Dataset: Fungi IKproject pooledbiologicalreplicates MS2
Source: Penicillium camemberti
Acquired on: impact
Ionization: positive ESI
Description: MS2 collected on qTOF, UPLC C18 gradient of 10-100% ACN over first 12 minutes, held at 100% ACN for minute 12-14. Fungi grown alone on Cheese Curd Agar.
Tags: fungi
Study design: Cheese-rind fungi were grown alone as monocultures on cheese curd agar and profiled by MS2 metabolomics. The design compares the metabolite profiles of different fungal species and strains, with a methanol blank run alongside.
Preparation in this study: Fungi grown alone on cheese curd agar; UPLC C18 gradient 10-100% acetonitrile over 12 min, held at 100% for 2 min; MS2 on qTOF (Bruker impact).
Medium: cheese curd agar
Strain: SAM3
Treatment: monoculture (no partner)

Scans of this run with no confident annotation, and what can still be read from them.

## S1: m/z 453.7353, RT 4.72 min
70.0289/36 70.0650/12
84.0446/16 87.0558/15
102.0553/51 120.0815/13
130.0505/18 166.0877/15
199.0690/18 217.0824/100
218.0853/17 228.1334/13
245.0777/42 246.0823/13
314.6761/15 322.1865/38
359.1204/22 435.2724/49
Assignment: Fragments with one fitting formula: 166.0877 C9H12NO2+, 130.0505 C5H8NO3+, 120.0815 C8H10N+, 102.0553 C4H8NO2+, 87.0558 C3H7N2O+, 84.0446 C4H6NO+, 70.0650 C4H8N+, 70.0289 C3H4NO+. Possible markers: 84.0446 (glutamate or glutamine fragment).

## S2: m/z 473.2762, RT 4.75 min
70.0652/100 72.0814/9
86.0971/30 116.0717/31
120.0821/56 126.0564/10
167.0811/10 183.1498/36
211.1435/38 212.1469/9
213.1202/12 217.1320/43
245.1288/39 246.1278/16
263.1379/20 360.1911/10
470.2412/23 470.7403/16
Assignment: C25H37N4O5+; most likely C25H36N4O5 as [M+H]+. No structure assigned. Estimated probability 0.80.
Assigned peaks: m/z 360.1911 C19H26N3O4+; m/z 246.1278 C18H16N+; m/z 245.1288 C14H17N2O2+; m/z 213.1202 C5H17N4O5+; m/z 211.1435 C11H19N2O2+; m/z 183.1498 C10H19N2O+; m/z 167.0811 C8H11N2O2+; m/z 126.0564 C6H8NO2+; m/z 120.0821 C8H10N+; m/z 116.0717 C5H10NO2+; m/z 86.0971 C5H12N+; m/z 72.0814 C4H10N+; m/z 70.0652 C4H8N+

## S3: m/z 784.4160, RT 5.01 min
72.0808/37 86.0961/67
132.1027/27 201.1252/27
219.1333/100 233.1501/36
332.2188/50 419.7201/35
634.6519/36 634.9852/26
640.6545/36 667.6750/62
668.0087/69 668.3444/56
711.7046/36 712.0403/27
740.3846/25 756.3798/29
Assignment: Fragments with one fitting formula: 86.0961 C5H12N+, 72.0808 C4H10N+. Possible markers: 86.0961 (leucine or isoleucine immonium).

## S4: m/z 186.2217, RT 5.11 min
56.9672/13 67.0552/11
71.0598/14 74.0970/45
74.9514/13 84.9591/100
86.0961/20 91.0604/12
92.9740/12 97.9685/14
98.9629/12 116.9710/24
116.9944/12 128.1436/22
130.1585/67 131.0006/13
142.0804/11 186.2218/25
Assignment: Ion formula C12H28N+; adduct and structure open. Some main peaks are unassigned, so the spectrum may be mixed.

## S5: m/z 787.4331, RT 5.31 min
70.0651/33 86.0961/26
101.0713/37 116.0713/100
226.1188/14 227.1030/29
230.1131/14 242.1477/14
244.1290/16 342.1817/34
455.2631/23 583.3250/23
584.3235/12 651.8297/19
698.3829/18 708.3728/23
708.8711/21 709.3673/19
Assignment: Fragments with one fitting formula: 116.0713 C5H10NO2+, 101.0713 C4H9N2O+, 86.0961 C5H12N+, 70.0651 C4H8N+. Possible markers: 86.0961 (leucine or isoleucine immonium), 70.0651 (proline immonium).

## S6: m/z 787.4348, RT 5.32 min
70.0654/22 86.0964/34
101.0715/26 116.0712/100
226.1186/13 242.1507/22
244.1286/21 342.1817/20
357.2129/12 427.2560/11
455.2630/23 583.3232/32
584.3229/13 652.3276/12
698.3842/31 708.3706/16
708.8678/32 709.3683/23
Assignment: Fragments with one fitting formula: 116.0712 C5H10NO2+, 101.0715 C4H9N2O+, 86.0964 C5H12N+, 70.0654 C4H8N+. Possible markers: 86.0964 (leucine or isoleucine immonium), 70.0654 (proline immonium).

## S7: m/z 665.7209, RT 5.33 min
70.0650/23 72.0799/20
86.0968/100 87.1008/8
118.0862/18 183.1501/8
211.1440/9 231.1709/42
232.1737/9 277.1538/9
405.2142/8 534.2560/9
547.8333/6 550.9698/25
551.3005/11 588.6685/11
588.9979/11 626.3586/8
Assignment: Fragments with one fitting formula: 118.0862 C5H12NO2+, 86.0968 C5H12N+, 70.0650 C4H8N+. Possible markers: 86.0968 (leucine or isoleucine immonium), 70.0650 (proline immonium).

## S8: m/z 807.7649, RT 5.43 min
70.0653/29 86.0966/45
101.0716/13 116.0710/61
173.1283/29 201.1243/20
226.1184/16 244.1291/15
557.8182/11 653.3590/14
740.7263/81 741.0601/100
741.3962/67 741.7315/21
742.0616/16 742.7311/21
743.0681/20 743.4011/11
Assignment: Fragments with one fitting formula: 116.0710 C5H10NO2+, 101.0716 C4H9N2O+, 86.0966 C5H12N+, 70.0653 C4H8N+. Possible markers: 86.0966 (leucine or isoleucine immonium), 70.0653 (proline immonium).

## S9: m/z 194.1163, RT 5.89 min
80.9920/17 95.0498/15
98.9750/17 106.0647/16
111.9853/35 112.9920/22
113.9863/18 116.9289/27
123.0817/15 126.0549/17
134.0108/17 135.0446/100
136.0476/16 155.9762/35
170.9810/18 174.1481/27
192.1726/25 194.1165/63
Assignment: Losses from the precursor: C5H8 to 126.0549. Fragments with one fitting formula: 95.0498 C6H7O+.

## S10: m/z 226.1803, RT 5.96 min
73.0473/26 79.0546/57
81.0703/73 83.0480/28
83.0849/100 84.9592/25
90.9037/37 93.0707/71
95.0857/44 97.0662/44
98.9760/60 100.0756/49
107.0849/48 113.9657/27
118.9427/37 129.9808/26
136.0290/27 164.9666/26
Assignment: C13H24NO2+; most likely C13H23NO2 as [M+H]+. No structure assigned. Some main peaks are unassigned, so the spectrum may be mixed.

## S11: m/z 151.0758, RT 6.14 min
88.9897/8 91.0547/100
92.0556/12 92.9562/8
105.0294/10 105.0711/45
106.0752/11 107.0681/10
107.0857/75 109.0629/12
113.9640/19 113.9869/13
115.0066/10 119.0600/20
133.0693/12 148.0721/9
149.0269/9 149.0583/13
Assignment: C9H11O2+; most likely C9H10O2 as [M+H]+. No structure assigned. Estimated probability 0.73.
Ranked candidates for C9H10O2 [M+H]+: Hydrocinnamic acid, O=C(O)CCc1ccccc1: 0.10; Phenethyl formate, O=COCCc1ccccc1: 0.05; 1-Phenylethyl formate, CC(OC=O)c1ccccc1: 0.05; something else: 0.80
Assigned peaks: m/z 107.0857 C8H11+; m/z 105.0711 C8H9+; m/z 91.0547 C7H7+

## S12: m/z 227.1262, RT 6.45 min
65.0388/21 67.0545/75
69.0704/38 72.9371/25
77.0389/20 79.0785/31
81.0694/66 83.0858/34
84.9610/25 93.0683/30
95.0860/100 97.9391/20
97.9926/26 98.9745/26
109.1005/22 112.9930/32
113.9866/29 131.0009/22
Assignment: Ion formula probably C12H19O4+. This spectrum alone may not be enough to confirm it. Some main peaks are unassigned, so the spectrum may be mixed.

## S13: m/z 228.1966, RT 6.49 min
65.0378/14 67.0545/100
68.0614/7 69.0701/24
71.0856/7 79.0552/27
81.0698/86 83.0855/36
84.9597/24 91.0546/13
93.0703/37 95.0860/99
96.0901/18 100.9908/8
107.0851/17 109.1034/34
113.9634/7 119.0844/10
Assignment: C13H26NO2+; most likely C13H22O2 as [M+NH4]+. No structure assigned. Estimated probability 0.84.
Assigned peaks: m/z 107.0851 C8H11+; m/z 95.0860 C7H11+; m/z 93.0703 C7H9+; m/z 91.0546 C7H7+; m/z 83.0855 C6H11+; m/z 81.0698 C6H9+; m/z 79.0552 C6H7+; m/z 71.0856 C5H11+; m/z 69.0701 C5H9+; m/z 67.0545 C5H7+; m/z 65.0378 C5H5+

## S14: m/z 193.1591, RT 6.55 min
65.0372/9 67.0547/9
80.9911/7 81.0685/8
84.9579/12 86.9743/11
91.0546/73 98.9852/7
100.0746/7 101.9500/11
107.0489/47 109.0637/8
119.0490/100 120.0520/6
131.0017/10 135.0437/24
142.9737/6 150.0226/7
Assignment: C13H21O+; most likely C13H20O as [M+H]+. No structure assigned. Some main peaks are unassigned, so the spectrum may be mixed.

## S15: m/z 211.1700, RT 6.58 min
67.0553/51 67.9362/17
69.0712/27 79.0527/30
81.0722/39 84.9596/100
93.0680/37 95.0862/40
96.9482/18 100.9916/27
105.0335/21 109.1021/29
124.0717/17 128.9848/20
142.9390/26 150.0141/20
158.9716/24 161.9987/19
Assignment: Fragments with one fitting formula: 109.1021 C8H13+, 95.0862 C7H11+, 69.0712 C5H9+, 67.0553 C5H7+.

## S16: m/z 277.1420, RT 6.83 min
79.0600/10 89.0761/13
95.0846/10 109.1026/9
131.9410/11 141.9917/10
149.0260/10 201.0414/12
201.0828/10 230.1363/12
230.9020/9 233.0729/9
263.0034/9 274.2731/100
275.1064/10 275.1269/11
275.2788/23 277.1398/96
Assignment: Fragments with one fitting formula: 109.1026 C8H13+.

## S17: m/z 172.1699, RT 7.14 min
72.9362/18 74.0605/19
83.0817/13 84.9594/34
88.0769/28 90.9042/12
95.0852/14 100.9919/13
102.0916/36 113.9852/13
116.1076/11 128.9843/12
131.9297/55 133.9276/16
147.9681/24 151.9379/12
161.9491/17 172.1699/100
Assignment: C10H22NO+; most likely C10H21NO as [M+H]+. No structure assigned. Some main peaks are unassigned, so the spectrum may be mixed.

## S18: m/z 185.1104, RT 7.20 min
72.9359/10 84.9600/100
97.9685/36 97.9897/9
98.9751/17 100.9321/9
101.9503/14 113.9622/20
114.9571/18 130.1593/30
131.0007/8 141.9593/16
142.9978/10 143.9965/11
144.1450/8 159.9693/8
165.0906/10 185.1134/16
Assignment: Not annotated.

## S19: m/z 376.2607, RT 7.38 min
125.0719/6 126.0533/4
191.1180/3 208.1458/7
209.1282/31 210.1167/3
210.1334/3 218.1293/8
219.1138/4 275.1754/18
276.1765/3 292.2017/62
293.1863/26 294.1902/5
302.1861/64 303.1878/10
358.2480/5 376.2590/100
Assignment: [M+H]+ of C21H33N3O3; best candidate, uncertain: CC(C)(C)C(=O)Nc1cc(NC(=O)C(C)(C)C)cc(NC(=O)C(C)(C)C)c1. Class: Benzene and substituted derivatives. Estimated probability 0.70.
Ranked candidates for C21H33N3O3 [M+H]+: CC(C)(C)C(=O)Nc1cc(NC(=O)C(C)(C)C)cc(NC(=O)C(C)(C)C)c1: 0.70; something else: 0.30
Assigned peaks: m/z 376.2590 precursor; m/z 358.2480 C21H32N3O2+; m/z 302.1861 C17H24N3O2+; m/z 293.1863 C16H25N2O3+; m/z 292.2017 C16H26N3O2+; m/z 275.1754 C16H23N2O2+; m/z 219.1138 C12H15N2O2+; m/z 218.1293 C12H16N3O+; m/z 209.1282 C11H17N2O2+; m/z 208.1458 C11H18N3O+; m/z 191.1180 C11H15N2O+; m/z 125.0719 C6H9N2O+

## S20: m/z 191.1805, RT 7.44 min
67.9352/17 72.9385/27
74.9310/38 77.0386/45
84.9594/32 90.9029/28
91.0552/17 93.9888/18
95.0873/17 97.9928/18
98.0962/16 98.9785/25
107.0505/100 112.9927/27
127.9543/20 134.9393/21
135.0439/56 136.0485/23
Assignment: Fragments with one fitting formula: 91.0552 C7H7+, 77.0386 C6H5+. Possible markers: 91.0552 (benzyl or tropylium).

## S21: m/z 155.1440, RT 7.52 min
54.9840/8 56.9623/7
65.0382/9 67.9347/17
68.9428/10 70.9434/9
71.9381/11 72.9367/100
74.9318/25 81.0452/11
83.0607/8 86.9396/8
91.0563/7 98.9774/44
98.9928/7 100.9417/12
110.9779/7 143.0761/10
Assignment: Fragments with one fitting formula: 83.0607 C4H7N2+.

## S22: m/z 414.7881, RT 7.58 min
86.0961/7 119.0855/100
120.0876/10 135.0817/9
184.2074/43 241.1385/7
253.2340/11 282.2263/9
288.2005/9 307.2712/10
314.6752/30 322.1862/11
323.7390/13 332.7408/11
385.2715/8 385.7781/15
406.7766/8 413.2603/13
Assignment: Fragments with one fitting formula: 135.0817 C9H11O+, 119.0855 C9H11+, 86.0961 C5H12N+.

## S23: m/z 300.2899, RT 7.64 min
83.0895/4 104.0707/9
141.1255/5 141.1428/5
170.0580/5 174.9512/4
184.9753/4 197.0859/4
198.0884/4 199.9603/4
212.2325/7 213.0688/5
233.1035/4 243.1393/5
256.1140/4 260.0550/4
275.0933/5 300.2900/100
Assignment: Ion formula C18H38NO2+; adduct and structure open.

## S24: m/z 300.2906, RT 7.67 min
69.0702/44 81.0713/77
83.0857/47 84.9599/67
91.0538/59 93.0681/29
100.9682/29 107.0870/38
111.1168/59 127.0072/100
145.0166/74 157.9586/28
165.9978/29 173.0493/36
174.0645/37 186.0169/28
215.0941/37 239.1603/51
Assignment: Ion formula probably C18H38NO2+. Some main peaks are unassigned, so the spectrum may be mixed.

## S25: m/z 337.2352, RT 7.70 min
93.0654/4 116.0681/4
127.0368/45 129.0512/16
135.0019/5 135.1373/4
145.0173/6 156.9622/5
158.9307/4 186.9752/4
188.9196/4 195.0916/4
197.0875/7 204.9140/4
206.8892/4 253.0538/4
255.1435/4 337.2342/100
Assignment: Ion formula probably C18H34NaO4+. Estimated probability 0.57.
Assigned peaks: m/z 337.2342 precursor; m/z 127.0368 C4H8NaO3+
